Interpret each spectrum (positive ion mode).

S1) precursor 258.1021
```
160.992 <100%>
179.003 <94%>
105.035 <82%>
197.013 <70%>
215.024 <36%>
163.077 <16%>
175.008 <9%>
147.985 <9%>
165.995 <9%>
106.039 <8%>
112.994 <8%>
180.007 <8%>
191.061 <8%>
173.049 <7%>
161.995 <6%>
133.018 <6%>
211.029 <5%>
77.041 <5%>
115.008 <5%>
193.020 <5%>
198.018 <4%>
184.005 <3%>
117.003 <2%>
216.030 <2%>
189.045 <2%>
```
Reads as metal adduct ion. (p = 0.55). Retention time: 4.5 min.

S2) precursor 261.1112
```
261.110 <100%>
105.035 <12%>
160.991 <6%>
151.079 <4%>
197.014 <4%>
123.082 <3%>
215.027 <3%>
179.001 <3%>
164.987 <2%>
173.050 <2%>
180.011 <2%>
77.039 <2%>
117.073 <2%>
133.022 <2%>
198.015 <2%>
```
Ion formula C13H18NaO4+; adduct and structure open. Another ion of the same compound would help confirm this. Retention time: 4.6 min.

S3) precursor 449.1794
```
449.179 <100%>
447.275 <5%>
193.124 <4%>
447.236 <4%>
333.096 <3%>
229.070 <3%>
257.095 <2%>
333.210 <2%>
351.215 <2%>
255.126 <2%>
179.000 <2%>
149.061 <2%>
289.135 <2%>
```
Tentative composition C21H30NaO9+. A better scan would help confirm this. (p = 0.69). Retention time: 5.0 min.

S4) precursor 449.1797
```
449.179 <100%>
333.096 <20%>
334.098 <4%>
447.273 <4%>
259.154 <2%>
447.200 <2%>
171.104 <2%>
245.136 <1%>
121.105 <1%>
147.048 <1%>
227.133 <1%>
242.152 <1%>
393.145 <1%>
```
Tentative composition C21H30NaO9+. A better scan would help confirm this. (p = 0.70). Retention time: 5.0 min.

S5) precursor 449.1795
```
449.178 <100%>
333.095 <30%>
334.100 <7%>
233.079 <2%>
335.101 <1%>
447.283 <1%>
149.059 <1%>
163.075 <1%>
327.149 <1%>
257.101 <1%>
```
Tentative composition C21H30NaO9+. A better scan would help confirm this. (p = 0.70). Retention time: 5.0 min.

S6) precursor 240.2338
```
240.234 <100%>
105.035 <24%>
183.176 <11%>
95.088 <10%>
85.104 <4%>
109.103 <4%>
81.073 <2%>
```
Ion formula C15H30NO+; adduct and structure open. Retention time: 5.2 min.

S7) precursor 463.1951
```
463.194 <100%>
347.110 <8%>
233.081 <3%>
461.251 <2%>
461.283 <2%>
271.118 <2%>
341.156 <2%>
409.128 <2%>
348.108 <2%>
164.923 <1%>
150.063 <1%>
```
Ion C22H32NaO9+, likely [M+Na]+ of C22H32O9; structure open. A better scan would help confirm this. (p = 0.83). Retention time: 5.3 min.

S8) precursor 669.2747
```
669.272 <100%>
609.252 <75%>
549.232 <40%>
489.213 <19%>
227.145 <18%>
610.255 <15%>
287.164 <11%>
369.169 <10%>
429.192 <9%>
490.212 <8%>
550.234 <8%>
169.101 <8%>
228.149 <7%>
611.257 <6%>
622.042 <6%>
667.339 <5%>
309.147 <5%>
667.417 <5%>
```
Mass differences fit C2H4O2 to 609.252, C6H12O6 to 489.213. Retention time: 5.3 min.

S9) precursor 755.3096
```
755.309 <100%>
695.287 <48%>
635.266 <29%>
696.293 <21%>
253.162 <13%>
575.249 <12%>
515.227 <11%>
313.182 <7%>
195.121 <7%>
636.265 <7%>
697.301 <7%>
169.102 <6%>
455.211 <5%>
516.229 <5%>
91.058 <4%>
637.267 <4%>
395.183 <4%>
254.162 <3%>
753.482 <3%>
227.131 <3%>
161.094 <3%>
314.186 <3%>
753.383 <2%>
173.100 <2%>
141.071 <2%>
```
Mass differences fit C2H4O2 to 695.287, C6H12O6 to 575.249. Tentative composition C34H52NaO17+. (p = 0.67). Retention time: 5.5 min.

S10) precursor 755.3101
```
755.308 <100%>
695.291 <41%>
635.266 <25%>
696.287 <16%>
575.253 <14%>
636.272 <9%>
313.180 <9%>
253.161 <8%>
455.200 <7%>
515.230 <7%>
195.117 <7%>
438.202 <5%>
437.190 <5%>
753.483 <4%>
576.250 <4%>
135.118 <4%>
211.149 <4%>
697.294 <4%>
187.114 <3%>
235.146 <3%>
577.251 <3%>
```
Mass differences fit C2H4O2 to 695.291. Tentative composition C34H52NaO17+. (p = 0.67). Retention time: 5.5 min.

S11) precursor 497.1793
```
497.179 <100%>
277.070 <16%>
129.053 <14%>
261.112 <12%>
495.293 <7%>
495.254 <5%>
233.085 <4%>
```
Ion C25H30NaO9+, likely [M+Na]+ of C25H30O9; structure open. A better scan would help confirm this. (p = 0.86). Retention time: 5.6 min.

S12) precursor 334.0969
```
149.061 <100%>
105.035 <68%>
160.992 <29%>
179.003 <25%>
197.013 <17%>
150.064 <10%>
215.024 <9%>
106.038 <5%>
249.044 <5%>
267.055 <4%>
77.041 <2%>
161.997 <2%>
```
Formula candidates: C11H21NNaO7S+ (98% of fragment height). Retention time: 6.0 min.

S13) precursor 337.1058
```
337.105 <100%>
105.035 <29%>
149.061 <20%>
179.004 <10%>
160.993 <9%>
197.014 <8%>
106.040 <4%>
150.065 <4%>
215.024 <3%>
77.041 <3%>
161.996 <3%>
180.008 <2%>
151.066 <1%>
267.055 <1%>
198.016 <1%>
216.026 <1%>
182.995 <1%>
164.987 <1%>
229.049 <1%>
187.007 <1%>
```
Likely Diethylene glycol dibenzoate, O=C(OCCOCCOC(=O)c1ccccc1)c1ccccc1 (C18H18O5, [M+Na]+). Class: Benzene and substituted derivatives. (p = 0.87). Retention time: 6.0 min.
Structure candidates for C18H18O5 [M+Na]+, most likely first: Diethylene glycol dibenzoate, O=C(OCCOCCOC(=O)c1ccccc1)c1ccccc1: 87% | none of these: 13%

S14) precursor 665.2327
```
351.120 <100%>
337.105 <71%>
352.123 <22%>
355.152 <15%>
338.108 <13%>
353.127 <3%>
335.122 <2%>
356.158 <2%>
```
Formula candidates: C28H41O18+ (81% of fragment height). Retention time: 6.3 min.

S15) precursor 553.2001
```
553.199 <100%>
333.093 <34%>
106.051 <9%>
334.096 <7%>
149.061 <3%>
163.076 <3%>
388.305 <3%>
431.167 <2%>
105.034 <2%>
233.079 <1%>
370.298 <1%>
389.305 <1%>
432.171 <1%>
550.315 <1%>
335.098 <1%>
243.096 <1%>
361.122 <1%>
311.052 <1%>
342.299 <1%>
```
Tentative composition C30H31O10+. The selected precursor is its M+2 isotope peak. Retention time: 6.7 min.

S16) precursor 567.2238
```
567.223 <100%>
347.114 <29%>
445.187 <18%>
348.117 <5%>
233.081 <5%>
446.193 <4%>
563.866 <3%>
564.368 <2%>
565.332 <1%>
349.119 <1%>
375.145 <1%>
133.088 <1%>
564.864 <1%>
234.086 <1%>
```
Tentative composition C29H36NaO10+. A better scan would help confirm this. (p = 0.69). Retention time: 7.0 min.

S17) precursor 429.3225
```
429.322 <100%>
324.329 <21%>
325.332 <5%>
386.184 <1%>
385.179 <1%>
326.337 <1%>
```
Tentative composition C24H45O6+. A better scan would help confirm this. Retention time: 7.0 min.

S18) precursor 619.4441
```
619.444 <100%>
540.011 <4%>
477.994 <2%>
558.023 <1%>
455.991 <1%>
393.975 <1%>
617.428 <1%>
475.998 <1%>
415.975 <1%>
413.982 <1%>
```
Tentative composition C31H64NaO10+. Another ion of the same compound would help confirm this. Retention time: 7.2 min.

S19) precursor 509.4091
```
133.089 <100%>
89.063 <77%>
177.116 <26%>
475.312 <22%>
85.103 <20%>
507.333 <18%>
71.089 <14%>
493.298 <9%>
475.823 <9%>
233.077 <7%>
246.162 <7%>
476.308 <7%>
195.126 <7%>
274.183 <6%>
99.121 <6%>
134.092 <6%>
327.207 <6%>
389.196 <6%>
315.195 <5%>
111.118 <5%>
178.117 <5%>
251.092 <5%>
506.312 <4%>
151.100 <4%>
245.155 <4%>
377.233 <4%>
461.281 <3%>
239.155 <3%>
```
Tentative composition C27H57O8+. A better scan would help confirm this. Much of the strong signal is not assigned to this ion. Retention time: 7.3 min.

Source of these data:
Organism: Homo sapiens
Acquired on: maXis
Preparation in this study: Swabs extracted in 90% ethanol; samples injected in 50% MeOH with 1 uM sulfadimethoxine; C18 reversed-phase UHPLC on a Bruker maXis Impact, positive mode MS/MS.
Treatment: after probiotic supplement
Clinical group: pregnant
Material: rectal swab
Method: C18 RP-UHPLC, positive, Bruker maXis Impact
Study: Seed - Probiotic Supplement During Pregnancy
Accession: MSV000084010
